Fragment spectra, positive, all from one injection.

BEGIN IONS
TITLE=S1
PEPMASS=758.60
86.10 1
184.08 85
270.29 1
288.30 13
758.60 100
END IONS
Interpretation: Best ion formula, uncertain: C43H85NO7P+. Elutes at 47 s.

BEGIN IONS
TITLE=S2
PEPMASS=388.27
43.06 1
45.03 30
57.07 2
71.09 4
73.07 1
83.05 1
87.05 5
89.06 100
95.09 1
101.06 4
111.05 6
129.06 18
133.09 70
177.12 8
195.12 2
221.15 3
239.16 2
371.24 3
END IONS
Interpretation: Best ion formula, uncertain: C20H38NO6+. This spectrum alone may not be enough to confirm it. Elutes at 76 s.

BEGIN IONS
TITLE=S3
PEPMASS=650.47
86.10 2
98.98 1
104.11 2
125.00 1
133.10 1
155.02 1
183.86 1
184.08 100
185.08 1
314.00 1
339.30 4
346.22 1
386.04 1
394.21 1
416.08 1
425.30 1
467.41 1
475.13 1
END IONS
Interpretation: Best ion formula, uncertain: C34H69NO8P+. A better scan would help confirm this. Elutes at 120 s.

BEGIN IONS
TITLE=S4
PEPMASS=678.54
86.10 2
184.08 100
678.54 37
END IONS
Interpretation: Ion formula C37H77NO7P+; adduct and structure open. A better scan would help confirm this. Elutes at 71 s.

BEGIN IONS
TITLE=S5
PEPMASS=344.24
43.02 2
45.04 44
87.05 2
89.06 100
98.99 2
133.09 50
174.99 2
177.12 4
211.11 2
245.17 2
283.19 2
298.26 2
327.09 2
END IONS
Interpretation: Best ion formula, uncertain: C18H34NO5+. This spectrum alone may not be enough to confirm it. Elutes at 71 s.

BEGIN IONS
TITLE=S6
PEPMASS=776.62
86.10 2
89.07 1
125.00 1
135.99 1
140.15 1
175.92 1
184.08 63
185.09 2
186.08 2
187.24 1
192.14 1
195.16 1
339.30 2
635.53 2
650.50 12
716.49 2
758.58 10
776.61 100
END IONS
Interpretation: Best ion formula, uncertain: C43H87NO8P+. A better scan would help confirm this. Elutes at 117 s.

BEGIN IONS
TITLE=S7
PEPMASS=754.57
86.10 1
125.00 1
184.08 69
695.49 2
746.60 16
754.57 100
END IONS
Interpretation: Best ion formula, uncertain: C43H81NO7P+. This spectrum alone may not be enough to confirm it. Elutes at 49 s.

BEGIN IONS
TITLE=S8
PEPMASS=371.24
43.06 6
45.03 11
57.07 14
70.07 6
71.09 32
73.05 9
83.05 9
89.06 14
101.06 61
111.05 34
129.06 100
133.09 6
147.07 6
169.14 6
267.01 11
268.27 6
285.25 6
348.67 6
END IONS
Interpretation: Best ion formula, uncertain: C20H35O6+. Elutes at 78 s.

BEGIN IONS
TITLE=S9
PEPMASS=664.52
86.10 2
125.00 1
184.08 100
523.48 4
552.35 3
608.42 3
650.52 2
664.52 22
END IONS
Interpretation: A weak lead: PC O-28:0, C36H74NO7P, [M+H]+. A better scan would help confirm this. Elutes at 111 s.

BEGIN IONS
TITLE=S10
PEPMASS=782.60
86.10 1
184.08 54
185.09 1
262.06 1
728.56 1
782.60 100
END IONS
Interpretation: Best ion formula, uncertain: C45H85NO7P+. A better scan would help confirm this. Elutes at 54 s.

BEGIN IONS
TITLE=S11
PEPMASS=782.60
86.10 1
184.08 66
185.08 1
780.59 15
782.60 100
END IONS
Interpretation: Best ion formula, uncertain: C45H85NO7P+. A better scan would help confirm this. Elutes at 48 s.

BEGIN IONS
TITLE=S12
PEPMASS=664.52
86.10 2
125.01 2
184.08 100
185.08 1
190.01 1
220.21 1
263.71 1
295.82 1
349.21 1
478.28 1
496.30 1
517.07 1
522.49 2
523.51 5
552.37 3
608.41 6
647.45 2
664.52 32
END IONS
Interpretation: Ion formula C36H75NO7P+; adduct and structure open. A better scan would help confirm this. Elutes at 109 s.

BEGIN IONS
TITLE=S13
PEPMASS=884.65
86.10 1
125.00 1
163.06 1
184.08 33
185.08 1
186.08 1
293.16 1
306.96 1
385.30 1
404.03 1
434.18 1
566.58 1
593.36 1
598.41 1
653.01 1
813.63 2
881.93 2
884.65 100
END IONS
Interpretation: Best ion formula, uncertain: C51H92NNaO7P+. Another ion of the same compound would help confirm this. Elutes at 53 s.

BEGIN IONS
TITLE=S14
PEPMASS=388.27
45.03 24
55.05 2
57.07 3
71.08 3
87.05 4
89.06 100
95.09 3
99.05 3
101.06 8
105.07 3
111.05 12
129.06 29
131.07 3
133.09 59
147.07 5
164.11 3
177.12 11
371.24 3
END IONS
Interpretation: Best ion formula, uncertain: C20H38NO6+. This spectrum alone may not be enough to confirm it. Elutes at 75 s.

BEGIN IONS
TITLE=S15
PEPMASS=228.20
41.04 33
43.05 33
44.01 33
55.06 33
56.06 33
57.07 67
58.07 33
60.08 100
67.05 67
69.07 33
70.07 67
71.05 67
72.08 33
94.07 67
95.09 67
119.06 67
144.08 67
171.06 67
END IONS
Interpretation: Best ion formula, uncertain: C13H26NO2+. Elutes at 121 s.

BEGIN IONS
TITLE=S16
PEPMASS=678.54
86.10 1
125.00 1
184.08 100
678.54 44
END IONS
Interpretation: Ion formula C37H77NO7P+; adduct and structure open. A better scan would help confirm this. Elutes at 67 s.

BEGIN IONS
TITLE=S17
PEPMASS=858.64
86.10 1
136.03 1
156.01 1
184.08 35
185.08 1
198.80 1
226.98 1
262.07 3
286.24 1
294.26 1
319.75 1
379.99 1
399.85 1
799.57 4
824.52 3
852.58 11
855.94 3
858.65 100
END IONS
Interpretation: Best ion formula, uncertain: C49H90NNaO7P+. Another ion of the same compound would help confirm this. Elutes at 123 s.

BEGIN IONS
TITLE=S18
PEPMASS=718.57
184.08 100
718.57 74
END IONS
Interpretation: Best ion formula, uncertain: C40H81NO7P+. A better scan would help confirm this. Elutes at 103 s.

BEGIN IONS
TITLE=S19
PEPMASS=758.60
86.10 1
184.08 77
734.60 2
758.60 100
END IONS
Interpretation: Best ion formula, uncertain: C43H85NO7P+. Elutes at 52 s.

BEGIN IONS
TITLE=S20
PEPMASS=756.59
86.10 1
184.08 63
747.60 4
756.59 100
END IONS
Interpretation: Ion formula C43H83NO7P+; adduct and structure open. A better scan would help confirm this. Elutes at 53 s.

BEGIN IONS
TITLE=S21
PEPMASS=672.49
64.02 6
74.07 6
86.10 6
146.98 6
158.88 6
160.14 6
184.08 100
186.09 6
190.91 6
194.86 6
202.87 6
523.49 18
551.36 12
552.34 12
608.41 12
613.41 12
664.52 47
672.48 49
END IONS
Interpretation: Best ion formula, uncertain: C33H70NO12+. This spectrum alone may not be enough to confirm it. Elutes at 114 s.

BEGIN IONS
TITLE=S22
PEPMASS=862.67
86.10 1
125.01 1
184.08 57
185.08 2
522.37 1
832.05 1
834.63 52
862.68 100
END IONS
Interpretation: C51H93NO7P+; most likely C51H92NO7P as [M+H]+. No structure assigned. A better scan would help confirm this. Elutes at 52 s.

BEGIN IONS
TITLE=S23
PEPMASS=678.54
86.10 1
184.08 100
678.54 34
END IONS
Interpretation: Ion formula C37H77NO7P+; adduct and structure open. A better scan would help confirm this. Elutes at 73 s.

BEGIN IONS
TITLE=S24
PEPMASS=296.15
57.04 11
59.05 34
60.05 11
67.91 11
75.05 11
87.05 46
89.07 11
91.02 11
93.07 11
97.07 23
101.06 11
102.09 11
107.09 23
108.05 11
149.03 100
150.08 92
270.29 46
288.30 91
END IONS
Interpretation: Best ion formula, uncertain: C15H22NO5+. This spectrum alone may not be enough to confirm it. Elutes at 63 s.

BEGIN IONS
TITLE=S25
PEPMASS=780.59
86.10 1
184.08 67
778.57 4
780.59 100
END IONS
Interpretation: Best ion formula, uncertain: C43H84NNaO7P+. Another ion of the same compound would help confirm this. Elutes at 48 s.

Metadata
Species: Homo sapiens
Instrument: ABI Sciex 6600 TripleTOF
Preparation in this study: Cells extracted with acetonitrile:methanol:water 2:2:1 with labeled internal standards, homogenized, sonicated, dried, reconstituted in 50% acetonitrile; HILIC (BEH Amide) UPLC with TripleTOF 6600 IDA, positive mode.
Material: breast cancer cells
Strain: MCF-7
Genotype: wild type
Run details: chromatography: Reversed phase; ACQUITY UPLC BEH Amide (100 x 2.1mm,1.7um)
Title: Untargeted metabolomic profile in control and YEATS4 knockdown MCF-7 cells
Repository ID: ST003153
